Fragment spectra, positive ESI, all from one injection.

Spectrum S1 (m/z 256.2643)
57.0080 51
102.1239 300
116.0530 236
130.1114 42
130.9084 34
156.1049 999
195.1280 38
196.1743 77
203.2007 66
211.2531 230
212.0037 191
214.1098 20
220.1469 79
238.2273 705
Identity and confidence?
Ion formula probably C16H34NO+. Some main peaks are unassigned, so the spectrum may be mixed. Retention time: 9.4 min.

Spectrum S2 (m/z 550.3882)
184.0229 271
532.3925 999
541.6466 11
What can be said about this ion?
Composition C28H57NO7P+; not identified further. A better scan would help confirm this. Some main peaks are unassigned, so the spectrum may be mixed. Retention time: 9.5 min.

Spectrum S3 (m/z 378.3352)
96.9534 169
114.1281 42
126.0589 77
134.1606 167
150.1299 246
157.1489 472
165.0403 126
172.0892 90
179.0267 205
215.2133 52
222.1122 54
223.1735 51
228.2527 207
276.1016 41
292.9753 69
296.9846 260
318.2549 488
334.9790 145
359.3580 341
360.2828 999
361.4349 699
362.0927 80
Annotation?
Composition C22H45NNaO2+; not identified further. Another ion of the same compound would help confirm this. Some main peaks are unassigned, so the spectrum may be mixed. Retention time: 9.5 min.

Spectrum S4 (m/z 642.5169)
117.0912 72 C6H13O2+
133.0864 999 C6H13O3+
144.9262 62
176.1479 60
177.1127 280 C8H17O4+
186.1036 56
225.9578 61
260.0935 59
282.7567 56
407.0124 60
419.1761 68
532.2452 69
576.0749 62
592.1284 98
605.3737 58
Annotation?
Ion C33H72NO10+, likely [M+NH4]+ of C33H68O10; structure open. A better scan would help confirm this. Estimated probability 0.92. Retention time: 9.5 min.
Chance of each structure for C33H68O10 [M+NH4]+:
  CCCCCCCCCCCCCCCOCCOCCOCCOCCOCCOCCOCCOCCOCCO 0.30
  CCCCCCCCC(C)CCCCCOCCOCCOCCOCCOCCOCCOCCOCCOCCO (in silico) 0.03
  something else 0.67

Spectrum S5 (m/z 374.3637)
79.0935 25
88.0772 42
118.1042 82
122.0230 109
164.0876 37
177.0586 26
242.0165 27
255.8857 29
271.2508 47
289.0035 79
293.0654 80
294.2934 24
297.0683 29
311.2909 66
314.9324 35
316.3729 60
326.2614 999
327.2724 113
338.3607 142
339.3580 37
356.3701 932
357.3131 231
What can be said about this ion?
Ion formula probably C22H48NO3+. A better scan would help confirm this. Some main peaks are unassigned, so the spectrum may be mixed. Retention time: 9.5 min.

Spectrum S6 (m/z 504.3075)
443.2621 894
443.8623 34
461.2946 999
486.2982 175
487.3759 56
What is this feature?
Composition C23H48NNaO7P+; not identified further. A better scan would help confirm this. Retention time: 9.6 min.

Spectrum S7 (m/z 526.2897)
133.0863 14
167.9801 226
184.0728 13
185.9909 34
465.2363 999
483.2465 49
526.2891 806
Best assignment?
Candidate ion formulas, none certain: C27H41N3NaO6+ (score 0.17, explains 100%). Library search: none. Retention time: 9.6 min.

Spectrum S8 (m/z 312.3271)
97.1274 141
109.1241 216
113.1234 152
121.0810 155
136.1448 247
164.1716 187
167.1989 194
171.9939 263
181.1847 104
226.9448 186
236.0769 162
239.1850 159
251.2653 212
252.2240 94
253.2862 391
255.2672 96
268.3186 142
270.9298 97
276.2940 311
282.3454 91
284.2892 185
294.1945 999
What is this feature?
Ion formula probably C20H42NO+. A better scan would help confirm this. Some main peaks are unassigned, so the spectrum may be mixed. Retention time: 9.7 min.

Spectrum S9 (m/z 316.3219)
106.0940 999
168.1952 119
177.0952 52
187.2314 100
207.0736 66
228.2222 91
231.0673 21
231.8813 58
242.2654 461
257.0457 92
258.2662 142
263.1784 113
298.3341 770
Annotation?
Ion formula probably C19H42NO2+. Some main peaks are unassigned, so the spectrum may be mixed. Retention time: 9.7 min.

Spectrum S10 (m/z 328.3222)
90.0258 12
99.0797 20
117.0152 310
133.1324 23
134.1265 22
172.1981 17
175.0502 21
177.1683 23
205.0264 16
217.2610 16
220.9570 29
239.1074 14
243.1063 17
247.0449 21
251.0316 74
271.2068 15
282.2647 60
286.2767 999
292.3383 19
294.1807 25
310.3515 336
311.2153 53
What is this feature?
Ion formula probably C20H42NO2+. Retention time: 9.8 min.

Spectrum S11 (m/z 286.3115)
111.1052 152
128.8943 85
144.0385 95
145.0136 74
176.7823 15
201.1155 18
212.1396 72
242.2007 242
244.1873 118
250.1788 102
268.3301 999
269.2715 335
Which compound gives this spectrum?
Ion formula probably C18H40NO+. A better scan would help confirm this. Some main peaks are unassigned, so the spectrum may be mixed. Retention time: 9.8 min.

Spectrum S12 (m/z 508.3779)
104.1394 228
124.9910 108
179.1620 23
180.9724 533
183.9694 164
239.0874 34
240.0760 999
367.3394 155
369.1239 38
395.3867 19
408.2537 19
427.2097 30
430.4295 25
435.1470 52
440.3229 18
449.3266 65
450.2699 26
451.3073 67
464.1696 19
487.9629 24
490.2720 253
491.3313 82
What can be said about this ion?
Ion formula probably C26H55NO6P+. Retention time: 9.9 min.

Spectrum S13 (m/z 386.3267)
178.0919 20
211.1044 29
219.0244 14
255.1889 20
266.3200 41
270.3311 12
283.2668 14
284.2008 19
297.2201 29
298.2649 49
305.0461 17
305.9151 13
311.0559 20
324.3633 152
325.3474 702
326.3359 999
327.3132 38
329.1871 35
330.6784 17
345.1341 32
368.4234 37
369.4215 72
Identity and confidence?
Ion formula probably C22H44NO4+. A better scan would help confirm this. Some main peaks are unassigned, so the spectrum may be mixed. Retention time: 10.0 min.

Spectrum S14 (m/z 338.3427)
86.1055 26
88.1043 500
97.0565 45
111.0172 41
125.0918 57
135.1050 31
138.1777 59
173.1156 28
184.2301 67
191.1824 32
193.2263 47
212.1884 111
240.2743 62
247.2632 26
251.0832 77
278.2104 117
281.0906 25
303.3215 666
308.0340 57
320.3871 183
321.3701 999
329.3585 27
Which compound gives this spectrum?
Composition C22H44NO+; not identified further. A better scan would help confirm this. Some main peaks are unassigned, so the spectrum may be mixed. Retention time: 10.0 min.

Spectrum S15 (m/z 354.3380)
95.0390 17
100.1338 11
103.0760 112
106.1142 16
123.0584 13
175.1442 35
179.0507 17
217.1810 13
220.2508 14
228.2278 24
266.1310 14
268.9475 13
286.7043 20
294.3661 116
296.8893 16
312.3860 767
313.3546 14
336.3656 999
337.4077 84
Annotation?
Ion formula probably C22H44NO2+. A better scan would help confirm this. Some main peaks are unassigned, so the spectrum may be mixed. Retention time: 10.1 min.

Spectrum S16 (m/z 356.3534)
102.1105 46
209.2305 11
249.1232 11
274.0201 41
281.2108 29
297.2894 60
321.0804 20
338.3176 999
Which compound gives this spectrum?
Composition C22H46NO2+; not identified further. Retention time: 10.1 min.

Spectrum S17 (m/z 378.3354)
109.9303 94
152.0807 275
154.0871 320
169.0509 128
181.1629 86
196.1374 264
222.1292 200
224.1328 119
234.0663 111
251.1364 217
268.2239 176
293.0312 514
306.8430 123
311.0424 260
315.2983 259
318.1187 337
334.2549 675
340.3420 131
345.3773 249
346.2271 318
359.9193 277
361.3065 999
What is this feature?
Ion formula probably C22H45NNaO2+. Another ion of the same compound would help confirm this. Some main peaks are unassigned, so the spectrum may be mixed. Retention time: 10.1 min.

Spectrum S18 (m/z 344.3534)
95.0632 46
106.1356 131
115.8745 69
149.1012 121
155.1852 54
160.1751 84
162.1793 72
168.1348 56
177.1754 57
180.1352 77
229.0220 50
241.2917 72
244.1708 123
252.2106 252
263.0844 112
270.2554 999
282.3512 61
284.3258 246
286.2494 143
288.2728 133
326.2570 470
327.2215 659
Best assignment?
Ion formula probably C21H46NO2+. Some main peaks are unassigned, so the spectrum may be mixed. Retention time: 10.1 min.

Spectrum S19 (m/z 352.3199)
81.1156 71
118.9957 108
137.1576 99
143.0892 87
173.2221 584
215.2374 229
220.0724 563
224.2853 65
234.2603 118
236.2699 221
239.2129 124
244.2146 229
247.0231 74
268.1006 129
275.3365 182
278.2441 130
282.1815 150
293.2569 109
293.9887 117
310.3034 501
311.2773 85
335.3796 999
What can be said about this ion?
Composition C20H43NNaO2+; not identified further. Another ion of the same compound would help confirm this. Some main peaks are unassigned, so the spectrum may be mixed. Retention time: 10.1 min.

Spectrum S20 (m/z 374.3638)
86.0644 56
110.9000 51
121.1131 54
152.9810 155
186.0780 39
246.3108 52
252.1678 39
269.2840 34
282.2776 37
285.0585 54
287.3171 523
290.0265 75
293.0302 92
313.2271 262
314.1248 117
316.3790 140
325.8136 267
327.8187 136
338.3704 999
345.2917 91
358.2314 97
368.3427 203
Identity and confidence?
Ion formula probably C22H48NO3+. Another ion of the same compound would help confirm this. Some main peaks are unassigned, so the spectrum may be mixed. Retention time: 10.2 min.

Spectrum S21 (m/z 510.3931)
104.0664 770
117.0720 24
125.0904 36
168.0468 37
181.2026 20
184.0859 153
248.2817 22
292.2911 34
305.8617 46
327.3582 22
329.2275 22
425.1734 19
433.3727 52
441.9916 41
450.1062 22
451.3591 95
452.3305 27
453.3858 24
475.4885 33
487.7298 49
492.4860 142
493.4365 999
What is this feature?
Composition C26H57NO6P+; not identified further. Some main peaks are unassigned, so the spectrum may be mixed. Retention time: 10.2 min.

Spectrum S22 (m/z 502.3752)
103.8752 70
108.1066 58
109.0832 54
118.0370 55
121.0296 60 C7H5O2+
121.0648 329 C8H9O+
133.0862 999
147.0820 138
157.9737 73
163.0768 68 C10H11O2+
165.0916 538 C10H13O2+
177.1140 207
209.1172 247 C12H17O3+
225.0666 62
226.1676 67
247.2066 398 C17H27O+
271.1562 116
291.2318 543
324.0192 64
359.2066 383 C18H31O7+ loss of C9H21N
Identity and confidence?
[M+NH4]+ of C27H48O7; a weak lead is CCCCCCCCCc1ccc(OCCOCCOCCOCCOCCOCCO)cc1 or something close to it. Class: Benzene and substituted derivatives. Estimated probability 0.51. Retention time: 10.2 min.
Chance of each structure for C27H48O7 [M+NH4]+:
  CCCCCCCCCc1ccc(OCCOCCOCCOCCOCCOCCO)cc1 0.37
  CCCCCCC(C)(C)c1ccc(OCCOCCOCCOCCOCCOCCO)cc1 0.29
  CCC(C)CCC(CC)c1ccc(OCCOCCOCCOCCOCCOCCO)cc1 0.04
  something else 0.30

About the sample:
Sample origin: Homo sapiens
Acquired on: LTQ Orbitrap Velos
Time: 48 h
Treatment: viral protein orf9c plasmid
Material: cells
Strain: HEK293T
Data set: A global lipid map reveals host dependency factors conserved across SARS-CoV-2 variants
